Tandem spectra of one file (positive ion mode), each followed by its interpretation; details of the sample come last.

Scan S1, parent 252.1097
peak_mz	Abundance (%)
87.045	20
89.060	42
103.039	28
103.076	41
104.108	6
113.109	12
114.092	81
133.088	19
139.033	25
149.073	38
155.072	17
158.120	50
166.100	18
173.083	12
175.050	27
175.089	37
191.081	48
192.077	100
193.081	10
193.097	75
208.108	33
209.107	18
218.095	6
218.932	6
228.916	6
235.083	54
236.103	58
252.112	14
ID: C10H14N5O3+; most likely C10H13N5O3 as [M+H]+. No structure assigned. Observed at 1.1 min.

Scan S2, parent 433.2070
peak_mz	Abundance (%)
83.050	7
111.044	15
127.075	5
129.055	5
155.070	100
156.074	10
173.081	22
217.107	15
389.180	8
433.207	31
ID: Tentatively 1,4,7,14,17,20-hexaoxacyclohexacosane-8,13,21,26-tetrone, O=C1CCCCC(=O)OCCOCCOC(=O)CCCCC(=O)OCCOCCO1 (C20H32O10, [M+H]+). Class: Carboxylic acids and derivatives. Confidence 0.67. Observed at 1.0 min.
Ranked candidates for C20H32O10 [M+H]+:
- 0.67 1,4,7,14,17,20-hexaoxacyclohexacosane-8,13,21,26-tetrone, O=C1CCCCC(=O)OCCOCCOC(=O)CCCCC(=O)OCCOCCO1
- 0.33 other
Peak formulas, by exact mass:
- m/z 433.207 C20H33O10+ (precursor)
- m/z 389.180 C18H29O9+ (loss of C2H4O)
- m/z 217.107 C10H17O5+
- m/z 129.055 C6H9O3+
- m/z 127.075 C7H11O2+
- m/z 111.044 C6H7O2+
- m/z 83.050 C5H7O+

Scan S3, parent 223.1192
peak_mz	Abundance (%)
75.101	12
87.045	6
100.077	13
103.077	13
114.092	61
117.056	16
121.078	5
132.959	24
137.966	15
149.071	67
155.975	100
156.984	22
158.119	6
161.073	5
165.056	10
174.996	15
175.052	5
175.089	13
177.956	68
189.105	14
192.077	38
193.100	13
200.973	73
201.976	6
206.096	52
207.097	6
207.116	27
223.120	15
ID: Composition C9H19O6+; not identified further. This scan alone may not settle the call. Some main peaks are unassigned, so the spectrum may be mixed. Observed at 1.1 min.

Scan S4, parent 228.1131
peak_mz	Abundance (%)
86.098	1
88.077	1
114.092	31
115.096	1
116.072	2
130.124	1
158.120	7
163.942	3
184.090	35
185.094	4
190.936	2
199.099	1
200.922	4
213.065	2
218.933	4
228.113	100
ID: Best ion formula, uncertain: C13H14N3O+. Observed at 1.0 min.

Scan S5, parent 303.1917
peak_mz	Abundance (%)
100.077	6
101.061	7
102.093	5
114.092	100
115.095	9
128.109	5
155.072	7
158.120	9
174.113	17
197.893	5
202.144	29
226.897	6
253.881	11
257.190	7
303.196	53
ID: Low-mass fragments fit 158.120 C8H16NO2+, 128.109 C7H14NO+, 100.077 C5H10NO+. Candidate ion formulas, none certain: C14H27N2O5+ (score 0.42, explains 69%). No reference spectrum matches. Observed at 1.0 min.

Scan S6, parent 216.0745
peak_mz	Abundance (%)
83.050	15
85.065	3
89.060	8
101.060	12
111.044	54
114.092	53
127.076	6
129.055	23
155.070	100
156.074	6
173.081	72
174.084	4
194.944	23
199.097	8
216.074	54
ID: Composition C9H11N3NaO2+; not identified further. This ion alone may not settle the call. Observed at 1.1 min.

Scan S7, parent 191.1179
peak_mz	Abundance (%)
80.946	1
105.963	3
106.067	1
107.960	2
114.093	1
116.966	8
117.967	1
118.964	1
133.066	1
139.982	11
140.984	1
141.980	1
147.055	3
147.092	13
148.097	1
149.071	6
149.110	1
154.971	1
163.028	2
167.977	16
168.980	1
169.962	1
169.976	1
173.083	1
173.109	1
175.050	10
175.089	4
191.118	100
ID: Best ion formula, uncertain: C11H15N2O+. This scan alone may not settle the call. Observed at 1.0 min.

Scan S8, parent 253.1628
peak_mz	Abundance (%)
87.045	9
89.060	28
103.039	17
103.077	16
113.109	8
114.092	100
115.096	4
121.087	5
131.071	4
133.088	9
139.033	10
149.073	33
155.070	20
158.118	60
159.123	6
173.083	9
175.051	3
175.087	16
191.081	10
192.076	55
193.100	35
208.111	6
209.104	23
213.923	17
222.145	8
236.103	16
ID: Best ion formula, uncertain: C11H25O6+. This scan alone may not settle the call. Some main peaks are unassigned, so the spectrum may be mixed. Observed at 0.9 min.

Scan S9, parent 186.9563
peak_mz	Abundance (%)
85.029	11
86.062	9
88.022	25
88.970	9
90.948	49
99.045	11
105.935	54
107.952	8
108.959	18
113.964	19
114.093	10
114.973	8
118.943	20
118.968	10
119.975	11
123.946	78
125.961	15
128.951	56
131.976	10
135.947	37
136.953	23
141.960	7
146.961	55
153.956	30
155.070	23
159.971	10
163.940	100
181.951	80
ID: Reads as inorganic or metal-containing ion. Confidence 0.80. Observed at 1.0 min.

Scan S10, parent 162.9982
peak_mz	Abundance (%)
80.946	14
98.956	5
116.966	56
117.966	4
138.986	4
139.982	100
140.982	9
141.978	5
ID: Reads as inorganic or metal-containing ion. Confidence 0.80. Observed at 1.2 min.

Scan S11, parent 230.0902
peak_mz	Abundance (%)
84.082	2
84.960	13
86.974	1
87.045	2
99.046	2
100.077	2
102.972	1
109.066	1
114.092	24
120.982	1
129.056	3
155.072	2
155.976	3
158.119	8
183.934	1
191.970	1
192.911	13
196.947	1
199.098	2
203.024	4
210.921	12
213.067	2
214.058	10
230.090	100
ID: Composition C10H13N3NaO2+; not identified further. This ion alone may not settle the call. Observed at 1.1 min.

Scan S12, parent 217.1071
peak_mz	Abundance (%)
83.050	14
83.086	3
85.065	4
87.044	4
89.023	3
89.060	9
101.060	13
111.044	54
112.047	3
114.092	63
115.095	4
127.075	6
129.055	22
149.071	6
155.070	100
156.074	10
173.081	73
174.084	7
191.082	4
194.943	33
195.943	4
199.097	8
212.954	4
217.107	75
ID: Best ion formula, uncertain: C10H17O5+. Class: Carboxylic acids and derivatives. Confidence 0.78. Observed at 1.0 min.
Peak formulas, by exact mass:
- m/z 217.107 C10H17O5+ (precursor)
- m/z 199.097 C10H15O4+ (loss of H2O)
- m/z 129.055 C6H9O3+ (loss of C4H8O2)
- m/z 127.075 C7H11O2+ (loss of C3H6O3)
- m/z 111.044 C6H7O2+ (loss of C4H10O3)
- m/z 101.060 C5H9O2+ (loss of C5H8O3)
- m/z 89.060 C4H9O2+ (loss of C6H8O3)
- m/z 87.044 C4H7O2+ (loss of C6H10O3)
- m/z 83.050 C5H7O+ (loss of C5H10O4)

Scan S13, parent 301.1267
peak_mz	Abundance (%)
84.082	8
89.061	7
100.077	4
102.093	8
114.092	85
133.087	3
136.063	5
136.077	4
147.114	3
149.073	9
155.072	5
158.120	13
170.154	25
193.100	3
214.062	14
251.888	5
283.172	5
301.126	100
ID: C13H18N4NaO3+; most likely C13H18N4O3 as [M+Na]+. No structure assigned. This ion alone may not settle the call. Confidence 0.80. Observed at 1.1 min.
Peak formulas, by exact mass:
- m/z 301.126 C13H18N4NaO3+ (precursor)
- m/z 214.062 C11H8N3O2+ (loss of C2H10NNaO)
- m/z 136.077 C8H10NO+ (loss of C5H8N3NaO2)
- m/z 114.092 C6H12NO+ (loss of C7H6N3NaO2)
- m/z 102.093 C5H12NO+ (loss of C8H6N3NaO2)
- m/z 100.077 C5H10NO+
- m/z 84.082 C5H10N+

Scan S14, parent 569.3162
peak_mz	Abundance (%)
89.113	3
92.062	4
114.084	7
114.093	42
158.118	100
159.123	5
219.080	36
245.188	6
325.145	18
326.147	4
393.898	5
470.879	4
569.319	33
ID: Best ion formula, uncertain: C27H45N4O9+. Confidence 0.50. Observed at 1.0 min.
Peak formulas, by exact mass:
- m/z 569.319 C27H45N4O9+ (precursor)
- m/z 245.188 C12H25N2O3+
- m/z 158.118 C8H16NO2+
- m/z 114.093 C6H12NO+

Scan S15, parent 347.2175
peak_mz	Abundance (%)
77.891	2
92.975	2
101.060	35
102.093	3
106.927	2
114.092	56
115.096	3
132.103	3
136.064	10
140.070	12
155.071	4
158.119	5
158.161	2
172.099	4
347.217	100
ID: Low-mass fragments fit 102.093 C5H12NO+. Candidate ion formulas, none certain: C16H31N2O6+ (score 0.31, explains 80%). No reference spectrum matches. Observed at 1.0 min.

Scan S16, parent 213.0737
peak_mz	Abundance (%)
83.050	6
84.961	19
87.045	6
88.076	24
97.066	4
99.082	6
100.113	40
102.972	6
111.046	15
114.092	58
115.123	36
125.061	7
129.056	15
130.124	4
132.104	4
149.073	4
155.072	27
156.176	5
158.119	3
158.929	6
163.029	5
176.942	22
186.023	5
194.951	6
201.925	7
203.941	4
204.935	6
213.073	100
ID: Best ion formula, uncertain: C8H14NaO5+. This scan alone may not settle the call. Some main peaks are unassigned, so the spectrum may be mixed. Observed at 1.1 min.

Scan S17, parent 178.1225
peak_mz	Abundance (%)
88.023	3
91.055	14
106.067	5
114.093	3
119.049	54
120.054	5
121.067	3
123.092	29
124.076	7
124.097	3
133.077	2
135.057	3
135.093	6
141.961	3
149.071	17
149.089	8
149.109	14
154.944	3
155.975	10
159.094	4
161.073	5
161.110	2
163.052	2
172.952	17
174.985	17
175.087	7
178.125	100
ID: Composition C11H16NO+; not identified further. Observed at 1.0 min.

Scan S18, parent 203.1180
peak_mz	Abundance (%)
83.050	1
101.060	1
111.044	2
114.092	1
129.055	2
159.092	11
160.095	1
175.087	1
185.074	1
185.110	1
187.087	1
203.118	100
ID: Best ion formula, uncertain: C12H15N2O+. Confidence 0.75. Observed at 1.0 min.
Peak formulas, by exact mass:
- m/z 203.118 C12H15N2O+ (precursor)
- m/z 187.087 C11H11N2O+ (loss of CH4)
- m/z 175.087 C10H11N2O+ (loss of C2H4)
- m/z 159.092 C10H11N2+ (loss of C2H4O)
- m/z 114.092 C6H12NO+ (loss of C6H3N)
- m/z 83.050 C5H7O+ (loss of C7H8N2)

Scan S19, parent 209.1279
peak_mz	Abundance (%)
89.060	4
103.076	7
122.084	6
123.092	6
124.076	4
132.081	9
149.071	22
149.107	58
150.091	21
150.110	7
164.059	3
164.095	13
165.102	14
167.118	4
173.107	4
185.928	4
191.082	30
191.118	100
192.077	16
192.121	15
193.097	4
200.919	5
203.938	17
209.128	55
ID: Best ion formula, uncertain: C11H17N2O2+. Confidence 0.59. Observed at 1.2 min.
Peak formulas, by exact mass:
- m/z 209.128 C11H17N2O2+ (precursor)
- m/z 191.118 C11H15N2O+ (loss of H2O)
- m/z 165.102 C9H13N2O+ (loss of C2H4O)
- m/z 150.091 C9H12NO+ (loss of C2H5NO)
- m/z 149.107 C9H13N2+ (loss of C2H4O2)
- m/z 149.071 C8H9N2O+ (loss of C3H8O)
- m/z 132.081 C9H10N+ (loss of C2H7NO2)
- m/z 123.092 C7H11N2+ (loss of C4H6O2)
- m/z 103.076 C5H11O2+ (loss of C6H6N2)

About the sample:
Sample origin: Homo sapiens
Instrument: Q Exactive
Study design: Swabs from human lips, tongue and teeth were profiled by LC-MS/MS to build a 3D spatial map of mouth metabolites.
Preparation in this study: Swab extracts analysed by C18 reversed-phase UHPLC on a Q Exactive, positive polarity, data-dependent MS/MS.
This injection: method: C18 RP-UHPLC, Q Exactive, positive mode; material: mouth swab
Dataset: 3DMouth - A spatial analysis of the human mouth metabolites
Tags: Human, Swab, Mouth, Teeth
